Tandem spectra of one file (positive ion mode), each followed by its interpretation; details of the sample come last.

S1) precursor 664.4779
123.1164 | 16 = C9H15+; 141.0553 | 7 = C7H9O3+; 151.1189 | 7; 168.0001 | 8; 175.1460 | 12; 179.1076 | 9 = C11H15O2+; 179.1546 | 7; 187.1509 | 13; 193.1220 | 17 = C12H17O2+; 201.1635 | 13 = C15H21+; 216.1464 | 11; 217.1943 | 8 = C16H25+; 234.1464 | 8; 257.2274 | 58 = C19H29+; 278.1179 | 10 = C18H16NO2+; 285.2252 | 7; 297.2802 | 8 = C19H37O2+; 302.2198 | 7; 303.2314 | 61 = C20H31O2+; 304.2311 | 28; 306.1841 | 8 = C21H24NO+; 325.1385 | 8; 334.2009 | 14 = C19H28NO4+; 336.2184 | 7 = C19H30NO4+; 340.2199 | 7 = C26H28+•; 344.1874 | 10 = C20H26NO4+; 380.2034 | 10; 390.2563 | 8; 436.2769 | 15; 440.2140 | 7; 476.3369 | 7 = C28H46NO5+; 492.3250 | 8; 552.3489 | 56; 553.3439 | 13; 625.4237 | 10; 664.4781 | 100 = C38H66NO8+ (precursor)
Annotation: Ion formula probably C38H66NO8+. Retention 552 s.

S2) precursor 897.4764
107.0391 | 6; 107.0551 | 3; 147.0417 | 3; 147.0639 | 4; 149.0614 | 6; 163.1107 | 13 = C11H15O+; 205.1191 | 5; 218.1079 | 3; 252.1509 | 4; 267.1335 | 6; 281.1930 | 3; 303.1248 | 3; 339.1095 | 3; 397.1630 | 3; 415.1703 | 5 = C30H23O2+; 416.1093 | 3; 416.1871 | 4; 481.2654 | 3; 503.2190 | 3; 518.3005 | 3; 563.2264 | 100 = C32H35O9+; 564.2305 | 30; 565.2262 | 6; 605.3798 | 4 = C38H53O6+; 619.2843 | 36; 620.2858 | 24 = C32H44O12+•; 621.2480 | 4 = C38H37O8+; 621.3011 | 5; 675.3495 | 53 = C40H51O9+; 676.3570 | 16 = C40H52O9+•; 711.2810 | 5 = C41H43O11+; 731.3423 | 3; 731.4234 | 6; 767.3218 | 5; 815.4874 | 3; 838.5801 | 3
Annotation: Ion formula probably C53H69O12+. Retention 552 s.
Ranked candidates for C53H68O12 [M+H]+: CC(C)(C)c1cc(CCC(=O)OCC(COC(=O)CCc2ccc(O)cc2)(COC(=O)CCc2ccc(O)cc2)COC(=O)CCc2cc(C(C)(C)C)c(O)c(C(C)(C)C)c2)ccc1O (in silico) 0.14; not listed 0.86

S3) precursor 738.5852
95.0717 | 8; 96.0784 | 7; 114.0900 | 6; 131.0862 | 7 = C10H11+; 137.1270 | 7; 163.1473 | 9 = C12H19+; 193.0853 | 7 = C11H13O3+; 195.1084 | 8; 206.2023 | 7; 211.0949 | 12; 231.1915 | 8; 239.0941 | 33 = C15H13NO2+•; 259.2402 | 17 = C19H31+; 265.1048 | 6; 267.1579 | 7 = C15H23O4+; 276.2701 | 100 = C19H34N+; 277.2717 | 33; 283.1384 | 7 = C11H23O8+; 294.2810 | 28 = C19H36NO+; 300.2885 | 8 = C18H38NO2+; 302.1360 | 6; 302.2977 | 7; 310.1969 | 8; 311.0153 | 7; 341.2776 | 7; 360.0277 | 6; 396.3553 | 9; 540.5096 | 7; 558.5178 | 12; 559.5361 | 13 = C37H69NO2+•; 561.6010 | 6 = C39H77O+; 626.4267 | 6; 735.4822 | 19; 735.5313 | 11; 736.0453 | 6; 736.5078 | 29
Annotation: Likely the lipid HexCer 37:3;O2 (C43H79NO8, [M+H]+). Retention 560 s.

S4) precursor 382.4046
101.0760 | 7; 102.0907 | 8 = C5H12NO+; 124.0188 | 4; 125.0969 | 6 = C8H13O+; 171.1413 | 4; 183.1154 | 3; 185.1246 | 4; 197.1315 | 6; 199.1526 | 9; 199.9674 | 12; 200.9630 | 6; 206.1052 | 7; 208.2166 | 5; 211.1388 | 8; 212.1500 | 6; 219.1085 | 3; 251.1783 | 4; 256.2631 | 100 = C16H34NO+; 257.2693 | 15; 258.2639 | 5; 259.0748 | 4; 298.3088 | 31 = C19H40NO+ (loss of C6H12); 299.3115 | 17; 300.3245 | 4 = C19H42NO+ (loss of C6H10); 306.3205 | 4; 338.3839 | 7; 380.2371 | 4; 380.2962 | 4; 380.4011 | 5; 382.4033 | 32 = C25H52NO+ (precursor)
Annotation: Likely formula C25H51NO ([M+H]+, ion C25H52NO+). Class: Fatty Acyls. Retention 549 s.
Ranked candidates for C25H51NO [M+H]+: N-nonylhexadecanamide, CCCCCCCCCCCCCCCC(=O)NCCCCCCCCC 0.38; N-(7-methyloctyl)hexadecanamide, CCCCCCCCCCCCCCCC(=O)NCCCCCCC(C)C 0.03; not listed 0.59

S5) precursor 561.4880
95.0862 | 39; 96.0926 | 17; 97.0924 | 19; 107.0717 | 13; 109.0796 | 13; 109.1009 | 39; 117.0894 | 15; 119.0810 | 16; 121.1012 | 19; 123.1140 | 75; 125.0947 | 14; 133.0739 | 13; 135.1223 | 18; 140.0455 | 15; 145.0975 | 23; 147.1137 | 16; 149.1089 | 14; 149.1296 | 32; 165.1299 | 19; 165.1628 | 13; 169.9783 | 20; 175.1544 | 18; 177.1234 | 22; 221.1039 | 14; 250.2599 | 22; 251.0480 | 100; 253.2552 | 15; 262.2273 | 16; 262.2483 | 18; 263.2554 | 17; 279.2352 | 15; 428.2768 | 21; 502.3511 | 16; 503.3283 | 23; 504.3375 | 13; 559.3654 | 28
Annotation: Ion formula probably C36H65O4+. Much of the strong signal is not assigned to this ion. Retention 553 s.

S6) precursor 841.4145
107.0526 | 16; 158.1022 | 10; 163.1122 | 16 = C11H15O+; 179.0741 | 15; 186.1062 | 9; 197.0667 | 9 = C6H13O7+; 219.1727 | 12; 226.0696 | 9; 231.1361 | 8; 249.1142 | 9 = C14H17O4+; 261.0842 | 12; 261.2191 | 8; 267.1292 | 9; 268.0993 | 13; 320.1497 | 13; 344.1465 | 8; 359.0695 | 9; 360.1419 | 10; 362.1560 | 23 = C16H26O9+•; 363.1628 | 12 = C16H27O9+; 364.2174 | 9; 365.1568 | 13 = C26H21O2+; 380.1608 | 11 = C23H24O5+•; 415.1731 | 20 = C23H27O7+; 458.1975 | 9; 563.2280 | 100 = C32H35O9+; 564.2343 | 26; 565.2316 | 10; 619.2935 | 56 = C36H43O9+; 619.3628 | 11 = C38H51O7+; 620.2922 | 24; 675.3514 | 15; 676.3724 | 14 = C44H52O6+•; 679.4711 | 9; 702.5186 | 8; 778.5704 | 10
Annotation: Ion formula probably C49H61O12+. Retention 552 s.
Ranked candidates for C49H60O12 [M+H]+: CC(C)(C)c1cc(CCC(=O)OCC(COC(=O)CCc2ccc(O)cc2)(COC(=O)CCc2ccc(O)cc2)COC(=O)CCc2ccc(O)cc2)cc(C(C)(C)C)c1O 0.15; not listed 0.85

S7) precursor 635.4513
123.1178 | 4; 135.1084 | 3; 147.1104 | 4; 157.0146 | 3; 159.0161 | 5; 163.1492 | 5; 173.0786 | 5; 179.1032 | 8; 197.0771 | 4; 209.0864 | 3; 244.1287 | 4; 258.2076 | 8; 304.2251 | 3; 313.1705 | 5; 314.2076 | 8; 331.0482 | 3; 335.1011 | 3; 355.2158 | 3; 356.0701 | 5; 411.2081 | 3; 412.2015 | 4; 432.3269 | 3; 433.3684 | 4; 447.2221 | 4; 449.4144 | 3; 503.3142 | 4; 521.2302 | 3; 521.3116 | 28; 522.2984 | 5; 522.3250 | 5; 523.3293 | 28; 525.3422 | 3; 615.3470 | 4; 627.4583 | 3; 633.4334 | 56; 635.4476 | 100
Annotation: Fragments with one fitting formula: 163.1492 C12H19+, 123.1178 C9H15+. Retention 555 s.

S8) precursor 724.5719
136.0738 | 21; 162.0387 | 20 = C5H8NO5+; 169.0542 | 26; 177.1629 | 38 = C13H21+; 190.1637 | 20; 200.0930 | 21 = C9H14NO4+; 206.1912 | 100 = C14H24N+; 210.0521 | 21 = C10H10O5+•; 211.0621 | 30 = C13H9NO2+•; 217.1922 | 22; 228.0865 | 35 = C10H14NO5+; 234.2115 | 33; 234.2295 | 25; 246.1000 | 42; 251.1082 | 19 = C17H15O2+; 290.1523 | 22; 294.2090 | 19 = C17H28NO3+; 308.1496 | 30 = C16H22NO5+; 318.1331 | 32 = C17H20NO5+; 322.2007 | 28 = C18H28NO4+; 340.2088 | 58; 356.1156 | 25; 358.2291 | 19 = C26H30O+•; 378.3095 | 20; 420.2742 | 20; 429.2627 | 30; 452.3474 | 28 = C27H48O5+•; 453.3435 | 29 = C23H49O8+; 544.5110 | 40 = C36H66NO2+; 554.4103 | 58; 585.4874 | 20; 666.5544 | 21; 679.4514 | 22; 721.5076 | 30; 721.5311 | 37; 722.5042 | 23
Annotation: Tentatively the lipid HexCer 36:2;O3 (C42H79NO9, [M+H-H2O]+). Retention 556 s.

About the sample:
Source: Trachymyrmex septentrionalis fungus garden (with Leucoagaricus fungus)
MS platform: maXis
Setting: Georgia (colony collection site)
Extract: dichloromethane-methanol 2:1
Latitude and longitude as deposited: 33.08 N, 81.77 W
Method: UPLC C18 reversed phase, maXis Q-TOF, ESI positive
Material: fungus garden
Health: healthy
Data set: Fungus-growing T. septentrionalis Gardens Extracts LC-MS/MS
